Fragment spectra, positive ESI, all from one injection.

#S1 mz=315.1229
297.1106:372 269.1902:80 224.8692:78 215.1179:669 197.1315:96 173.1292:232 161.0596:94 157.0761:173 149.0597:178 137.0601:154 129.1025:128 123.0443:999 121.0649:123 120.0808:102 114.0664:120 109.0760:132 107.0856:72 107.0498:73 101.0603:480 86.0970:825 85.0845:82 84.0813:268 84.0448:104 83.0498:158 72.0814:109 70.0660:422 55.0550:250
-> Low-mass fragments fit 173.1292 C8H17N2O2+, 157.0761 C10H9N2+, 137.0601 C8H9O2+, 129.1025 C6H13N2O+, 123.0443 C7H7O2+, 121.0649 C8H9O+, 120.0808 C8H10N+, 114.0664 C4H8N3O+, 109.0760 C6H9N2+, 107.0856 C8H11+, 107.0498 C7H7O+, 101.0603 C5H9O2+, 86.0970 C5H12N+, 84.0813 C5H10N+, 84.0448 C4H6NO+, 83.0498 C5H7O+, 72.0814 C4H10N+. Often a marker: 86.0970 (leucine or isoleucine immonium), 84.0813 (lysine or pipecolate immonium); isomers are possible. No confident formula. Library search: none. Eluted at 143 s.

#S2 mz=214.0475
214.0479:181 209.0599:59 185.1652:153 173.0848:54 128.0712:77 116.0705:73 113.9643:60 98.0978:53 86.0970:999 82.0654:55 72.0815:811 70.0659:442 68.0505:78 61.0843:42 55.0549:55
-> Tentative composition C10H9NNaO3+. This ion alone may not settle the call. Much of the strong signal is not assigned to this ion. Eluted at 142 s.

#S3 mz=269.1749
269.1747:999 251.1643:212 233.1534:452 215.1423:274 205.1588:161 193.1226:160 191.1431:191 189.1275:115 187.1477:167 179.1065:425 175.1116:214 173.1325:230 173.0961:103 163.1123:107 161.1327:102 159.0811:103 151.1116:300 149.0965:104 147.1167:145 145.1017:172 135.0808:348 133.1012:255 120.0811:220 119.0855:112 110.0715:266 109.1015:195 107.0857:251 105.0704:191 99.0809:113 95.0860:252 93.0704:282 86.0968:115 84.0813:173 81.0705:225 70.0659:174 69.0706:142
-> Precursor loses H2O to 251.1643, 2 H2O to 233.1534, CH2O2 + H2O to 205.1588. Low-mass fragments fit 163.1123 C11H15O+, 161.1327 C12H17+, 151.1116 C10H15O+, 149.0965 C10H13O+, 147.1167 C11H15+, 135.0808 C9H11O+, 133.1012 C10H13+, 120.0811 C8H10N+, 119.0855 C9H11+, 110.0715 C5H8N3+, 109.1015 C8H13+, 107.0857 C8H11+, 105.0704 C8H9+, 99.0809 C6H11O+, 95.0860 C7H11+, 93.0704 C7H9+, 86.0968 C5H12N+, 84.0813 C5H10N+, 81.0705 C6H9+. Often a marker: 120.0811 (phenylalanine immonium), 110.0715 (histidine immonium), 86.0968 (leucine or isoleucine immonium); isomers are possible. No confident formula. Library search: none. Eluted at 141 s.

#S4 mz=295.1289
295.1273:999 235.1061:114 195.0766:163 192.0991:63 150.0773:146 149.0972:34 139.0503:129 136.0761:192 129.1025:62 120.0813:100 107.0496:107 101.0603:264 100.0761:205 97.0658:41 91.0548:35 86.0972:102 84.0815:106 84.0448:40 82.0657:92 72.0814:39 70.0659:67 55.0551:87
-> Low-mass fragments fit 150.0773 C6H8N5+, 139.0503 C6H7N2O2+, 136.0761 C8H10NO+, 129.1025 C6H13N2O+, 120.0813 C8H10N+, 107.0496 C7H7O+, 101.0603 C5H9O2+, 100.0761 C5H10NO+, 91.0548 C7H7+, 84.0815 C5H10N+, 84.0448 C4H6NO+, 82.0657 C5H8N+, 72.0814 C4H10N+. Often a marker: 136.0761 (tyrosine immonium), 120.0813 (phenylalanine immonium), 84.0815 (lysine or pipecolate immonium); isomers are possible. Tentative formulas, best first: C14H19N2O5+ (72% of fragment height). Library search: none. Eluted at 142 s.

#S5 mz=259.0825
259.0822:999[precursor] 232.0717:126[C11H10N3O3+ loss of HCN] 216.0770:27[C11H10N3O2+ loss of HNCO] 214.0614:20[C11H8N3O2+ loss of CH3NO] 206.0890:20 188.0820:160[C10H10N3O+ loss of C2HNO2] 156.0768:33 120.0808:72 118.0656:17[C8H8N+] 110.0715:24 89.0809:18 86.0969:32 84.0814:47 72.0814:19 70.0657:25 69.0704:14
-> Likely formula C12H10N4O3 ([M+H]+, ion C12H11N4O3+). Class: Pteridines and derivatives. This scan alone may not settle the call. (p = 0.91). Eluted at 140 s.
Ranked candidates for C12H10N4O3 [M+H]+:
- 8-methoxy-7-methyl-1H-benzo[g]pteridine-2,4-dione, COc1cc2nc3[nH]c(=O)[nH]c(=O)c3nc2cc1C: 0.09
- 11-hydroxylumichrome, Cc1cc2nc3[nH]c(=O)[nH]c(=O)c3nc2cc1CO: 0.06
- something else: 0.85

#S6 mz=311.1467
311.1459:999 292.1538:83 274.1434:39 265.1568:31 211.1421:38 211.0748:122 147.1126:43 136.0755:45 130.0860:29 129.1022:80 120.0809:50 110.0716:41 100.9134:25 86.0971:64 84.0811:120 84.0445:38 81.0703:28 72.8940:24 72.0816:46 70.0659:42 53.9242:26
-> Low-mass fragments fit 147.1126 C6H15N2O2+, 136.0755 C8H10NO+, 129.1022 C6H13N2O+, 120.0809 C8H10N+, 110.0716 C5H8N3+, 86.0971 C5H12N+, 84.0811 C5H10N+, 84.0445 C4H6NO+, 81.0703 C6H9+. Often a marker: 136.0755 (tyrosine immonium), 120.0809 (phenylalanine immonium), 110.0716 (histidine immonium); isomers are possible. No confident formula. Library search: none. Eluted at 148 s.

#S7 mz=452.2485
452.2491:999[precursor] 434.2344:137 349.2217:150[C16H30N4NaO3+] 339.1618:97 166.0871:71[C9H12NO2+] 120.0811:83[C8H10N+] 110.0717:109[C5H8N3+] 104.0528:95 86.0970:263[C5H12N+] 84.0816:103[C5H10N+] 72.0815:300[C4H10N+] 70.0658:255[C4H8N+] 56.0503:67[C3H6N+]
-> Likely formula C19H35N5O6 ([M+Na]+, ion C19H35N5NaO6+). This ion alone may not settle the call. (p = 0.78). Eluted at 146 s.

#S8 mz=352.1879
348.4042:64 286.1384:69 274.1879:67 269.1613:74 253.1519:144 220.1507:69 219.1483:93 207.2519:62 193.0972:397[C10H13N2O2+] 187.1089:77[C8H15N2O3+] 166.0855:62[C9H12NO2+] 159.1126:294[C7H15N2O2+] 156.0771:368[C6H10N3O2+] 136.0758:421[C8H10NO+] 129.1025:178[C6H13N2O+] 121.0846:84 120.0810:999[C8H10N+] 112.1126:72[C7H14N+] 110.0716:303[C5H8N3+] 102.8987:68 95.0861:60[C7H11+] 90.9547:55 90.0029:50 87.1004:71 86.0970:379[C5H12N+] 84.0815:323[C5H10N+] 84.0446:97[C4H6NO+] 74.0609:57[C3H8NO+] 72.0814:374[C4H10N+] 70.0659:225[C4H8N+] 60.0454:46[C2H6NO+] 56.9654:48 55.0549:59[C4H7+]
-> [M+H]+ of C17H25N3O5; a weak lead is Gly-Tyr-Ile, CCC(C)C(NC(=O)C(Cc1ccc(O)cc1)NC(=O)CN)C(=O)O or something close to it. (p = 0.51). Eluted at 147 s.
Ranked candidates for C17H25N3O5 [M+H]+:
- Gly-Tyr-Ile, CCC(C)C(NC(=O)C(Cc1ccc(O)cc1)NC(=O)CN)C(=O)O: 0.08
- Gly-Tyr-Leu, CC(C)CC(NC(=O)C(Cc1ccc(O)cc1)NC(=O)CN)C(=O)O: 0.05
- Gly-Leu-Tyr, CC(C)CC(NC(=O)CN)C(=O)NC(Cc1ccc(O)cc1)C(=O)O: 0.04
- something else: 0.83

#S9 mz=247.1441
247.1442:999[precursor] 219.1023:82 201.0909:36[C13H13O2+ loss of CH6N2] 187.1083:15 173.0960:38[C12H13O+ loss of C2H6N2O] 147.0918:132[C9H11N2+] 132.0808:18[C9H10N+] 130.0654:103[C9H8N+] 124.0870:27 120.0806:39[C8H10N+] 117.9515:13 101.0603:46[C5H9O2+] 92.1151:13 86.0970:39[C5H12N+] 84.0812:14[C5H10N+] 77.9562:12 72.0815:25[C4H10N+] 70.0658:42[C4H8N+] 63.9203:11 56.0502:11[C3H6N+] 55.0551:22[C4H7+]
-> Tentative composition C14H19N2O2+. (p = 0.82). Eluted at 145 s.

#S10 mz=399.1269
399.1277:999[precursor] 381.1880:49 356.1183:46 353.1179:64 299.1618:42 279.0851:104 194.0813:123[C10H12NO3+] 166.0860:215[C9H12NO2+] 156.0768:30[C6H10N3O2+] 148.0755:134[C9H10NO+] 139.1370:25 136.0753:34[C8H10NO+] 130.9347:25 120.0806:24[C8H10N+] 110.0714:46[C5H8N3+] 105.0377:22 90.8912:21 88.0402:29[C3H6NO2+] 86.0971:80[C5H12N+] 84.0814:56[C5H10N+] 84.0447:21[C4H6NO+] 73.0604:21 72.0813:56[C4H10N+] 70.0658:104[C4H8N+]
-> [M+Na]+ of C17H20N4O6, probably Riboflavin, Cc1cc2nc3c(=O)[nH]c(=O)nc-3n(CC(O)C(O)C(O)CO)c2cc1C. (p = 0.81). Eluted at 149 s.
Ranked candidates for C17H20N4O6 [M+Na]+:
- Riboflavin, Cc1cc2nc3c(=O)[nH]c(=O)nc-3n(CC(O)C(O)C(O)CO)c2cc1C: 0.81
- something else: 0.19

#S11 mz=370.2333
370.2337:999[precursor] 352.2321:157 273.7239:59 272.0591:146 221.0101:60 212.1388:94[C10H18N3O2+] 212.1023:331[C9H14N3O3+] 211.0485:57 195.1133:278[C10H15N2O2+] 170.0923:64[C7H12N3O2+] 168.1133:166[C8H14N3O+] 156.1919:61 156.0761:63[C6H10N3O2+] 129.1027:107[C6H13N2O+] 120.0810:70[C8H10N+] 110.0712:115[C5H8N3+] 109.0763:244[C6H9N2+] 86.0970:240[C5H12N+] 84.0813:620[C5H10N+] 84.0449:68[C4H6NO+] 72.0815:64[C4H10N+] 70.0658:107[C4H8N+] 60.0452:53[C2H6NO+]
-> Tentative composition C18H32N3O5+. (p = 0.70). Eluted at 141 s.

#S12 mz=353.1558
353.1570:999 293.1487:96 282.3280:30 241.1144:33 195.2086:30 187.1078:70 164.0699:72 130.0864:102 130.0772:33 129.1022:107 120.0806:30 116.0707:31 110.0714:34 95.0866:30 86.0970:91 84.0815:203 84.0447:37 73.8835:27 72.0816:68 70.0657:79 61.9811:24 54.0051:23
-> Low-mass fragments fit 130.0864 C6H12NO2+, 129.1022 C6H13N2O+, 120.0806 C8H10N+, 116.0707 C5H10NO2+, 110.0714 C5H8N3+, 86.0970 C5H12N+, 84.0447 C4H6NO+, 70.0657 C4H8N+. Often a marker: 110.0714 (histidine immonium), 86.0970 (leucine or isoleucine immonium), 84.0447 (glutamate or glutamine fragment); isomers are possible. No confident formula. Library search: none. Eluted at 140 s.

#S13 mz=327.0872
327.0858:117[precursor] 309.1308:135 299.2179:19 249.1610:22 232.1340:17 209.0307:33 208.0289:999[C7H6N5OS+] 201.7633:15 183.0531:28 183.0367:15 182.0496:770[C6H8N5S+] 165.0224:23 136.0756:24 134.0460:24 129.1026:28 120.0812:61[C8H10N+] 110.0714:25 86.0970:70[C5H12N+] 84.0816:52[C5H10N+] 84.0449:27 80.0584:18 74.0605:23 72.0815:37 70.0658:62[C4H8N+]
-> Tentatively CSc1nc(NC(=O)NC(C(=O)O)C(C)O)c2[nH]cnc2n1 (C11H14N6O4S, [M+H]+). (p = 0.55). Eluted at 147 s.
Ranked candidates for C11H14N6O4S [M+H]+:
- CSc1nc(NC(=O)NC(C(=O)O)C(C)O)c2[nH]cnc2n1: 0.55
- something else: 0.45

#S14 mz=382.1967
382.1913:94 336.1937:53 268.1253:69 251.1030:104[C12H15N2O4+] 224.1117:68 223.1077:999[C11H15N2O3+] 180.1026:110[C10H14NO2+] 178.0863:172[C10H12NO2+] 136.0759:451[C8H10NO+] 128.9563:41 120.0809:74[C8H10N+] 110.0714:119[C5H8N3+] 87.0560:100[C3H7N2O+] 86.0970:231[C5H12N+] 84.0814:147[C5H10N+] 75.0613:36 72.0816:53[C4H10N+] 70.0659:161[C4H8N+] 60.0453:77[C2H6NO+] 57.0346:34
-> [M+H]+ of C18H27N3O6; a weak lead is Ser-Tyr-Ile, CCC(C)C(NC(=O)C(Cc1ccc(O)cc1)NC(=O)C(N)CO)C(=O)O or something close to it. Class: Polypeptides. (p = 0.52). Eluted at 145 s.
Ranked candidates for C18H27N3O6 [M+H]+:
- Ser-Tyr-Ile, CCC(C)C(NC(=O)C(Cc1ccc(O)cc1)NC(=O)C(N)CO)C(=O)O: 0.17
- Ser-Tyr-Leu, CC(C)CC(NC(=O)C(Cc1ccc(O)cc1)NC(=O)C(N)CO)C(=O)O: 0.13
- something else: 0.70

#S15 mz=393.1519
393.1519:270[precursor] 375.1413:36 361.1265:46[C15H17N6O5+ loss of CH4O] 343.1146:31 333.1314:44[C14H17N6O4+ loss of C2H4O2] 315.1213:16 301.1131:51 300.1090:896[C14H14N5O3+ loss of C2H7NO3] 279.1340:26 272.1141:57 268.0826:59 258.0991:36 246.0982:73 241.0923:27 240.0878:330 230.1032:96 226.0722:15 218.1031:21 217.0917:39 216.0880:999[C10H10N5O+] 204.0882:89[C9H10N5O+] 201.1237:38 183.1121:35 172.0605:15 166.0859:47[C9H12NO2+] 140.0340:16 136.0762:17 130.0500:21 129.1022:14 120.0811:36 110.0713:12 86.0970:65[C5H12N+] 84.0813:18 72.0813:31 70.0658:69[C4H8N+]
-> Tentatively COC(=O)NC(C(=O)OC)C(O)Cc1c(C)nc2n(C)c3nc[nH]c3c(=O)n12 (C16H20N6O6, [M+H]+). Class: Carboxylic acids and derivatives. (p = 0.66). Eluted at 146 s.
Ranked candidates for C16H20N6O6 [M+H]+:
- COC(=O)NC(C(=O)OC)C(O)Cc1c(C)nc2n(C)c3nc[nH]c3c(=O)n12: 0.66
- COC(=O)NC(CC(O)c1c(C)nc2n(C)c3nc[nH]c3c(=O)n12)C(=O)OC (in silico): 0.03
- something else: 0.31

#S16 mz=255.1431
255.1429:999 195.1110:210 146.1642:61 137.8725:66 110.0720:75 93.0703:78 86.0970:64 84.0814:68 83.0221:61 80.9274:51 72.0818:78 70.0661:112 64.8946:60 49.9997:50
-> Low-mass fragments fit 93.0703 C7H9+, 86.0970 C5H12N+, 84.0814 C5H10N+. Often a marker: 86.0970 (leucine or isoleucine immonium), 84.0814 (lysine or pipecolate immonium); isomers are possible. No confident formula. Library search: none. Eluted at 146 s.

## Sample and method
Organism: Rattus norvegicus
Mass spectrometer: Q Exactive
Study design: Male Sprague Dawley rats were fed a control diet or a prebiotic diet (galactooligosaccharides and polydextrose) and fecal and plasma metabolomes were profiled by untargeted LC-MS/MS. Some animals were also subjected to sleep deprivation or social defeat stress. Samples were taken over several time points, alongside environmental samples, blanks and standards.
Treatment: prebiotic diet (GOS and polydextrose)
Material: feces
Latitude and longitude as deposited: 42.06 N, 87.67 W
Strain: Sprague Dawley
Time: time point 2
Extract: methanol-water methanol-water (1:1)
Method: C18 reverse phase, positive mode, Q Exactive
Study: ONR Primary - Stool and Plasma
